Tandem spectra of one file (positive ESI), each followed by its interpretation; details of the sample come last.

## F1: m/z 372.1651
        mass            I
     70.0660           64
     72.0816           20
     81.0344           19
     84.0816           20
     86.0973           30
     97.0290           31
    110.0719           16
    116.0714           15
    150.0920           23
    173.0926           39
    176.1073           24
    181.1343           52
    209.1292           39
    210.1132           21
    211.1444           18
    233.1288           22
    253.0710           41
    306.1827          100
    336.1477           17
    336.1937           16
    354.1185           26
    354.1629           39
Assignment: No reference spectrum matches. No formula scored well. Losses from the precursor: C6H10O5 to 210.1132. Small ions: 173.0926 C7H13N2O3+, 150.0920 C9H12NO+, 116.0714 C5H10NO2+, 110.0719 C5H8N3+, 97.0290 C5H5O2+, 86.0973 C5H12N+, 84.0816 C5H10N+, 81.0344 C5H5O+, 72.0816 C4H10N+, 70.0660 C4H8N+. Elutes at 5.2 min.

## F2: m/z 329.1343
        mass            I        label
     70.0659           24     C4H8N+
     81.0342           11     C5H5O+
     86.0972           31    C5H12N+
     96.0451           13    C5H6NO+
    110.0718           14
    126.0555           14   C6H8NO2+
    156.0773           12
    158.0815           15  C7H12NO3+
    164.1075           82  C10H14NO+
    168.0660           32  C8H10NO3+
    168.1022           20  C9H14NO2+
    194.1181           19 C11H16NO2+
    195.0519           16
    196.1336           46 C11H18NO2+
    212.1287           45 C11H18NO3+
    216.0870           19  C9H14NO5+
    263.1398           11
    269.1140           16 C12H17N2O5+ (loss of C2H4O2)
    281.1505          100
    293.1512           11
    311.1617           30
    329.1356           46 C14H21N2O7+ precursor
Assignment: Best ion formula, uncertain: C14H21N2O7+. Elutes at 5.2 min.

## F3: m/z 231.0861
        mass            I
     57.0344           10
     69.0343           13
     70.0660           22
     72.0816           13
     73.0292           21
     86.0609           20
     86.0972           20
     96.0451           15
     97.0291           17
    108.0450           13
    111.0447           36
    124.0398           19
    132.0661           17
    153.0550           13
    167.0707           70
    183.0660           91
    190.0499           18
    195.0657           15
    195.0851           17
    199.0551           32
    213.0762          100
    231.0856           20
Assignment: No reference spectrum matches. No formula scored well. Losses from the precursor: H2O to 213.0762, 2 H2O to 195.0657, CH2O2 + H2O to 167.0707, C6H10O5 to 69.0343. Small ions: 153.0550 C8H9O3+, 124.0398 C6H6NO2+, 111.0447 C6H7O2+, 108.0450 C6H6NO+, 97.0291 C5H5O2+, 96.0451 C5H6NO+, 86.0609 C4H8NO+, 73.0292 C3H5O2+, 72.0816 C4H10N+, 70.0660 C4H8N+, 69.0343 C4H5O+. Elutes at 5.2 min.

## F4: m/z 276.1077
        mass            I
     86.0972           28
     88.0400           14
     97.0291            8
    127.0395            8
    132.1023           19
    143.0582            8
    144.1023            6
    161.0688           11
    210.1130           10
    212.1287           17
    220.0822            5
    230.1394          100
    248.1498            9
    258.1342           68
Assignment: Best ion formula, uncertain: C11H18NO7+. Possibly formed in the source. Much of the strong signal is not assigned to this ion. Elutes at 5.2 min.

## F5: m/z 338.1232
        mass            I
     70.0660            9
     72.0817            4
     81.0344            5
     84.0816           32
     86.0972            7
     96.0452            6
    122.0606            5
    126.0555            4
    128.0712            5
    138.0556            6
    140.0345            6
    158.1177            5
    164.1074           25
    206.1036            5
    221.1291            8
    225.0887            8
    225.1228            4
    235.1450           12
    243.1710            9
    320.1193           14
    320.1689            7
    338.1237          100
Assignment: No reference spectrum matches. No formula scored well. Small ions: 164.1074 C10H14NO+, 140.0345 C6H6NO3+, 138.0556 C7H8NO2+, 128.0712 C6H10NO2+, 126.0555 C6H8NO2+, 122.0606 C7H8NO+, 96.0452 C5H6NO+, 86.0972 C5H12N+, 84.0816 C5H10N+, 81.0344 C5H5O+, 70.0660 C4H8N+. Elutes at 5.2 min.

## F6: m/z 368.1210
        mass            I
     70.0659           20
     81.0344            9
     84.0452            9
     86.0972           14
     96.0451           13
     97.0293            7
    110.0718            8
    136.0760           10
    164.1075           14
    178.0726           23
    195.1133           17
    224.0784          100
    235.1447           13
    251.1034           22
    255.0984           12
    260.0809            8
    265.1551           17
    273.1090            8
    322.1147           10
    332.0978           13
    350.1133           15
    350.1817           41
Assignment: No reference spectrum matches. No formula scored well. Losses from the precursor: H2O to 350.1133. Small ions: 164.1075 C10H14NO+, 136.0760 C8H10NO+, 110.0718 C5H8N3+, 97.0293 C5H5O2+, 96.0451 C5H6NO+, 86.0972 C5H12N+, 84.0452 C4H6NO+, 81.0344 C5H5O+, 70.0659 C4H8N+. Elutes at 5.2 min.

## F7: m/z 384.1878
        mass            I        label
     70.0660           11     C4H8N+
     72.0817            7    C4H10N+
     84.0815            5    C5H10N+
     86.0975            4    C5H12N+
     97.0292            4    C5H5O2+
    110.0719           22    C5H8N3+
    152.0824           48  C7H10N3O+
    156.0773            6 C6H10N3O2+
    180.0775          100 C8H10N3O2+
    216.0663           12
    222.0763           12 C11H12NO4+
    256.1296            5 C11H18N3O4+
    279.1461            6 C13H19N4O3+
    338.1246            4
    366.1160            7
    366.1714            5
Assignment: Best ion formula, uncertain: C16H26N5O6+. Elutes at 5.2 min.

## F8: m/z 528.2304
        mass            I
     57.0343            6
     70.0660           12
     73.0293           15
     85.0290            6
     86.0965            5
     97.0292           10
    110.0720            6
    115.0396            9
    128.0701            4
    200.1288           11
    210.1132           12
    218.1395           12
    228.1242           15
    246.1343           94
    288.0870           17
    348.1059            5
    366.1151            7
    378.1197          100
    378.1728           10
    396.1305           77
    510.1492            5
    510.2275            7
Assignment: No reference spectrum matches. No formula scored well. Small ions: 115.0396 C5H7O3+, 110.0720 C5H8N3+, 97.0292 C5H5O2+, 85.0290 C4H5O2+, 73.0293 C3H5O2+, 70.0660 C4H8N+, 57.0343 C3H5O+. Elutes at 5.2 min.

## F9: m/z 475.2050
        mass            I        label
     70.0660           23     C4H8N+
     84.0452           39    C4H6NO+
     84.0815           10    C5H10N+
     97.0290           13    C5H5O2+
     98.0607            9    C5H8NO+
    102.0557          100   C4H8NO2+
    110.0718           13    C5H8N3+
    116.0712           33  C5H10NO2+
    126.0555           99   C6H8NO2+
    129.0664           34  C5H9N2O2+
    130.0501            8   C5H8NO3+
    138.0555           98   C7H8NO2+
    144.0661           72  C6H10NO3+
    147.0773           20 C5H11N2O3+
    148.0612            8  C5H10NO4+
    168.0661           36  C8H10NO3+
    186.0764           24  C8H12NO4+
    273.1096           15 C11H17N2O6+
    301.1414           41 C13H21N2O6+
    329.1359           10 C14H21N2O7+
    457.1871           19
    475.2000           42 C19H31N4O10+ precursor
Assignment: Composition C19H31N4O10+; not identified further. Likely class: Carboxylic acids and derivatives. Elutes at 5.2 min.
Ranked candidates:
- 0.23 (NAM)-Aq, CC(=O)NC1C(O)OC(CO)C(O)C1OC(C)C(=O)NC(C)C(=O)NC(CCC(=O)O)C(N)=O as [M+H-H2O]+
- 0.08 CC(=O)NC1C2OCC(O2)C(O)C1OC(C)C(=O)NC(C)C(=O)NC(CCC(=O)O)C(N)=O as [M+H]+ (in silico)
- 0.03 CC(=O)NC(C=O)C(OC(C)C(=O)NC(C)C(=O)NC(CCC(=O)O)C(N)=O)C(O)C(O)CO as [M+H-H2O]+
- 0.66 other

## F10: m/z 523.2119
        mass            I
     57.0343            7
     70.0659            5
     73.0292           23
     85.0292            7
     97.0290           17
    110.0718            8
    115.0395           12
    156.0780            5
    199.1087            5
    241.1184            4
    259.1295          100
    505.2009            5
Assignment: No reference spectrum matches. No formula scored well. Small ions: 115.0395 C5H7O3+, 110.0718 C5H8N3+, 97.0290 C5H5O2+, 85.0292 C4H5O2+, 73.0292 C3H5O2+, 70.0659 C4H8N+, 57.0343 C3H5O+. Elutes at 5.2 min.

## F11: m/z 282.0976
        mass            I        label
     70.0659            6     C4H8N+
     81.0342           26     C5H5O+
    121.0653            8     C8H9O+
    165.1114            5
    178.0867          100 C10H12NO2+
    179.0710           15  C10H11O3+
    195.1131            4
    203.0822            8
    209.1290            8
    220.1100            4
    264.1225            8
Assignment: Best ion formula, uncertain: C13H16NO6+. This scan alone may not settle the call. Elutes at 5.2 min.

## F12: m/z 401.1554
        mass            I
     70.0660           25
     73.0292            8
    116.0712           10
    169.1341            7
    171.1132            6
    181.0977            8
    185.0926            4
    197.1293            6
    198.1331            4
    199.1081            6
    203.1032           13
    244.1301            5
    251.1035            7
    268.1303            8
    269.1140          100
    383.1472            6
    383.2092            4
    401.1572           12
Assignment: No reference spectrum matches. Tentative formulas, best first: C17H25N2O9+ (score 0.82, explains 84%). The first would be C17H24N2O9 as [M+H]+. Under C17H25N2O9+: fragment formulas: 383.1472 C17H23N2O8+, 269.1140 C12H17N2O5+, 251.1035 C12H15N2O4+, 203.1032 C8H15N2O4+, 199.1081 C9H15N2O3+, 197.1293 C10H17N2O2+, 185.0926 C8H13N2O3+, 181.0977 C9H13N2O2+, 171.1132 C8H15N2O2+, 169.1341 C9H17N2O+, 116.0712 C5H10NO2+, 73.0292 C3H5O2+, 70.0660 C4H8N+. Losses from the precursor: C5H8O4 to 269.1140. Elutes at 5.3 min.

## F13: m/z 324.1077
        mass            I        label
     70.0659           44     C4H8N+
     74.0609           87    C3H8NO+
     81.0343           21     C5H5O+
     83.0500           14     C5H7O+
     84.0816           15    C5H10N+
     86.0973           14    C5H12N+
    110.0714           19
    116.0711           22  C5H10NO2+
    137.0602           22    C8H9O2+
    150.0919           23   C9H12NO+
    153.0552          100    C8H9O3+
    173.0602           32   C11H9O2+
    177.1024           15
    178.0866           23 C10H12NO2+
    211.0726           21
    213.1240           28
    214.1274           44
    289.1194           15
    306.0955           17
    306.1391           19
    307.1301           53
    324.1070           52 C15H18NO7+ precursor
Assignment: Best ion formula, uncertain: C15H18NO7+. Elutes at 5.3 min.

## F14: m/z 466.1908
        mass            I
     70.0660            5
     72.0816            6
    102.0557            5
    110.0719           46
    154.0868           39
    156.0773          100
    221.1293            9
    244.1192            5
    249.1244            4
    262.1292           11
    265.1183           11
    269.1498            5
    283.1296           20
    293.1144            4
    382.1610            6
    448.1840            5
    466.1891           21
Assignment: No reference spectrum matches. No formula scored well. Small ions: 156.0773 C6H10N3O2+, 154.0868 C8H12NO2+, 110.0719 C5H8N3+, 72.0816 C4H10N+, 70.0660 C4H8N+. Elutes at 5.3 min.

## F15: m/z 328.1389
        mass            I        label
     70.0660           23     C4H8N+
     81.0342            8     C5H5O+
     86.0972           11    C5H12N+
     96.0450            5    C5H6NO+
     97.0293            6    C5H5O2+
    110.0719            9
    112.0868            6
    114.0558            5   C5H8NO2+
    116.0712            7  C5H10NO2+
    156.0778            7
    164.1075           24  C10H14NO+
    166.0869           10  C9H12NO2+
    168.0659            9  C8H10NO3+
    192.1020            6 C11H14NO2+
    196.1335           11 C11H18NO2+
    212.1290           11 C11H18NO3+
    281.1504           26
    292.1171           10
    310.0905            6
    310.1292           30 C15H20NO6+ (loss of H2O)
    311.1595            7
    328.1396          100 C15H22NO7+ precursor
Assignment: Best ion formula, uncertain: C15H22NO7+. Elutes at 5.3 min.

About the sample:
Source given for the study: cereal vinegar sediment (food)
Acquired on: Q Exactive HF-X
Preparation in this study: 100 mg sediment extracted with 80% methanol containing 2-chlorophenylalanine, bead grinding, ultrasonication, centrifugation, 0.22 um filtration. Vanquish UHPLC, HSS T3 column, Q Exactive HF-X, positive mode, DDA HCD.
Method: positive mode, HSS T3, Q Exactive HF-X
Material: cereal vinegar sediment
Extract: 80% methanol
Dataset: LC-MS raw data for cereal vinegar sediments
